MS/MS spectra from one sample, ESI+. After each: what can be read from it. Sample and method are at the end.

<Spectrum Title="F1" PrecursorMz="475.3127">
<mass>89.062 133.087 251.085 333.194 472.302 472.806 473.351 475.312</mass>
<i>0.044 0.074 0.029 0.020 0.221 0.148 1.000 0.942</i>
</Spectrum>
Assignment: Best ion formula, uncertain: C27H43N2O5+. The call may need more than this one scan. Much of the strong signal is not assigned to this ion. Observed at 430 s.

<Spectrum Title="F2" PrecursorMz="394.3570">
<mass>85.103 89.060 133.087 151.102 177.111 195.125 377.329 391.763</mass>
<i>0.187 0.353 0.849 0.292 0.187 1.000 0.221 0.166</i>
<assignment>"C6H13+" "" "" "" "" "C8H19O5+" "C21H45O5+" ""</assignment>
</Spectrum>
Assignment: Likely formula C21H44O5 ([M+NH4]+, ion C21H48NO5+). Class: Organooxygen compounds. A better scan would help confirm this. Estimated probability 0.91. Observed at 451 s.
Chance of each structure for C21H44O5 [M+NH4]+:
2-[2-[2-(2-tridecoxyethoxy)ethoxy]ethoxy]ethanol, CCCCCCCCCCCCCOCCOCCOCCOCCO (12%)
2-[2-[2-(2-tridecan-7-yloxyethoxy)ethoxy]ethoxy]ethanol, CCCCCCC(CCCCCC)OCCOCCOCCOCCO (6%)
CCCCCCCCCCCC(C)OCCOCCOCCOCCO (in silico) (4%)
other (78%)

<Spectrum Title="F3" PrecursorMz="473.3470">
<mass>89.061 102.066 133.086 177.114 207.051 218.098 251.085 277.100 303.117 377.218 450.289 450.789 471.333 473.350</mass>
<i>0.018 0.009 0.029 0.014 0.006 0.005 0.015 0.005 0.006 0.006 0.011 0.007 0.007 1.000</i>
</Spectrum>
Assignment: Likely formula C24H50O7 ([M+Na]+, ion C24H50NaO7+). A better scan would help confirm this. Estimated probability 0.77. Observed at 439 s.
Chance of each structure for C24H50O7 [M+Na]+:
Hexaethylene glycol monododecyl ether, CCCCCCCCCCCCOCCOCCOCCOCCOCCOCCO (33%)
other (67%)

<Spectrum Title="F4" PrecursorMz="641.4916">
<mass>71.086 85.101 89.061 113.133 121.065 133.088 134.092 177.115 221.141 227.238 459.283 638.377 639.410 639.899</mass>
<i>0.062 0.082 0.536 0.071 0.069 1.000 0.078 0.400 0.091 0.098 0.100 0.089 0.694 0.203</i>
<assignment>"C5H11+" "C6H13+" "C4H9O2+" "C8H17+" "C8H9O+" "C6H13O3+" "" "" "" "C15H31O+" "C20H43O11+" "" "" ""</assignment>
</Spectrum>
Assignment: Likely formula C33H68O11 ([M+H]+, ion C33H69O11+). Class: Organooxygen compounds. A better scan would help confirm this. Estimated probability 0.80. Observed at 437 s.
Chance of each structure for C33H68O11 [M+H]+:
C13-Alcohol-10-ethoxylate, CCCCCCCCCCCCCOCCOCCOCCOCCOCCOCCOCCOCCOCCOCCO (24%)
other (76%)

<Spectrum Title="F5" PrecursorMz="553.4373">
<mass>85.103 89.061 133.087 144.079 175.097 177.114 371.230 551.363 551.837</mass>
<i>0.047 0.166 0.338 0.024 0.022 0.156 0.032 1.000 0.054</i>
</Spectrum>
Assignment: Likely formula C29H60O9 ([M+H]+, ion C29H61O9+). Much of the strong signal is not assigned to this ion. Observed at 435 s.

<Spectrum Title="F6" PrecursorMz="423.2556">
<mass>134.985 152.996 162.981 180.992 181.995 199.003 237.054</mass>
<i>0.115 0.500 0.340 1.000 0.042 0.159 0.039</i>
<assignment>"C3H4O4P+" "C3H6O5P+" "C4H4O5P+" "C4H6O6P+" "" "" ""</assignment>
</Spectrum>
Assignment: Likely formula C20H39O7P ([M+H]+, ion C20H40O7P+). A better scan would help confirm this. Estimated probability 0.78. Observed at 447 s.
Chance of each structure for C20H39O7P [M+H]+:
dibutyl 2-dibutoxyphosphorylbutanedioate, CCCCOC(=O)CC(C(=O)OCCCC)P(=O)(OCCCC)OCCCC (45%)
other (55%)

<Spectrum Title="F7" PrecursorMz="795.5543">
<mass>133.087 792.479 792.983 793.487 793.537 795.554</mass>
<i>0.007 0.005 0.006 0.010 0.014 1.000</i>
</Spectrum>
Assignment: Best ion formula, uncertain: C39H80NaO14+. This ion alone may not settle the call. Observed at 433 s.

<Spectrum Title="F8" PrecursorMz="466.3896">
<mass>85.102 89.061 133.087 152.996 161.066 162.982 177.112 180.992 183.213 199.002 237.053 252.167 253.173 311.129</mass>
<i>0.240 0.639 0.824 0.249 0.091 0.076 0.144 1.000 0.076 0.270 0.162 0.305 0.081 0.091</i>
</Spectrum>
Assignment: Fragments with one fitting formula: 89.061 C4H9O2+, 85.102 C6H13+. No confident formula. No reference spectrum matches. Observed at 450 s.

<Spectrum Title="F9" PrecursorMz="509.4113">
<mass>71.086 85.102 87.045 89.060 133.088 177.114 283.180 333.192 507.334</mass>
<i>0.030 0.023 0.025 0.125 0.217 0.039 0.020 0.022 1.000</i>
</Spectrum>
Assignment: Best ion formula, uncertain: C27H57O8+. A better scan would help confirm this. Much of the strong signal is not assigned to this ion. Observed at 435 s.

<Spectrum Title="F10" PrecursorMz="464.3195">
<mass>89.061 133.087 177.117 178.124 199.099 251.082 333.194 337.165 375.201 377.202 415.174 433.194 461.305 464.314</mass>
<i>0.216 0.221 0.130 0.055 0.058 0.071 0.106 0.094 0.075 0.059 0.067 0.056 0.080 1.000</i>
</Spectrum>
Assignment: Fragments with one fitting formula: 89.061 C4H9O2+. No confident formula. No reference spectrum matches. Observed at 433 s.

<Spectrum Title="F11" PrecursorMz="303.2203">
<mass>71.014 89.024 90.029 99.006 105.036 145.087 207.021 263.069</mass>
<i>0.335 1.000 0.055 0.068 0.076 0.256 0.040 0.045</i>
<assignment>"C3H3O2+" "C3H5O3+" "" "" "" "C7H13O3+" "" ""</assignment>
</Spectrum>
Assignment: Best ion formula, uncertain: C16H31O5+. A better scan would help confirm this. Estimated probability 0.73. Observed at 445 s.
Chance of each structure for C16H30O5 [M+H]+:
dibutyl 2-butoxybutanedioate, CCCCOC(=O)CC(OCCCC)C(=O)OCCCC (37%)
bis(2-methylpropyl) 2-(2-methylpropoxy)butanedioate, CC(C)COC(=O)CC(OCC(C)C)C(=O)OCC(C)C (6%)
other (57%)

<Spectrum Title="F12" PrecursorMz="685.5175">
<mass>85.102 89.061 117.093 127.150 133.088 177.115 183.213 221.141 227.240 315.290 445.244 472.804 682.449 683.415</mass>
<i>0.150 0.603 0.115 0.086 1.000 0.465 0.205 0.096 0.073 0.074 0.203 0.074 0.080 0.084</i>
<assignment>"C6H13+" "C4H9O2+" "C6H13O2+" "C9H19+" "C6H13O3+" "" "" "C10H21O5+" "" "C19H39O3+" "" "" "" ""</assignment>
</Spectrum>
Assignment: Best ion formula, uncertain: C35H73O12+. A better scan would help confirm this. Estimated probability 0.56. Observed at 445 s.
Chance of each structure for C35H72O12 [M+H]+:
CCCCCCCCCCCCCOCCOCCOCCOCCOCCOCCOCCOCCOCCOCCOCCO (20%)
other (80%)

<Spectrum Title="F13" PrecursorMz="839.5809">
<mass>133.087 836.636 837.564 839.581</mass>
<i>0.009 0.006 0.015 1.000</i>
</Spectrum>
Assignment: Best ion formula, uncertain: C41H84NaO15+. A better scan would help confirm this. Observed at 440 s.

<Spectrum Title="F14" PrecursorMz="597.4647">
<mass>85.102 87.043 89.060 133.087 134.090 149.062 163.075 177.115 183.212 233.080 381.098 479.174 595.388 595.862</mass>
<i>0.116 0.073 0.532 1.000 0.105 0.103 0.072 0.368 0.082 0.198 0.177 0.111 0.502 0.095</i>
<assignment>"C6H13+" "C4H7O2+" "C4H9O2+" "C6H13O3+" "" "" "C10H11O2+" "" "C13H27+" "" "" "" "" ""</assignment>
</Spectrum>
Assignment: Likely formula C31H64O10 ([M+H]+, ion C31H65O10+). Class: Organooxygen compounds. A better scan would help confirm this. Estimated probability 0.80. Observed at 438 s.
Chance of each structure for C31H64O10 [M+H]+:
CCCCCCCCCCCCCOCCOCCOCCOCCOCCOCCOCCOCCOCCO (19%)
CC(C)CCCCCCCCCCOCCOCCOCCOCCOCCOCCOCCOCCOCCO (3%)
other (78%)

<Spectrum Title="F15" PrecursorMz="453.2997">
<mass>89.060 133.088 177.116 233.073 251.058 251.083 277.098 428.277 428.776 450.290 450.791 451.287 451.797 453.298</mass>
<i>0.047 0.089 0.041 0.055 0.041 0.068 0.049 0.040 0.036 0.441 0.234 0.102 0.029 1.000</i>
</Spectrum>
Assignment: Best ion formula, uncertain: C27H42NaO4+. This ion alone may not settle the call. Observed at 431 s.

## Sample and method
Organism: Homo sapiens
MS platform: maXis
Preparation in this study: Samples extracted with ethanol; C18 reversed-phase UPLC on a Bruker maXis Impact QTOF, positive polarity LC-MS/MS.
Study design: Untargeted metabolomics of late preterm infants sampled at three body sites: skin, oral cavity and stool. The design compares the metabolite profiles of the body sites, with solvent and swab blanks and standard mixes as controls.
Material: skin swab
Clinical group: healthy late preterm infant
Method: C18 RP-UPLC maXis Impact positive mode
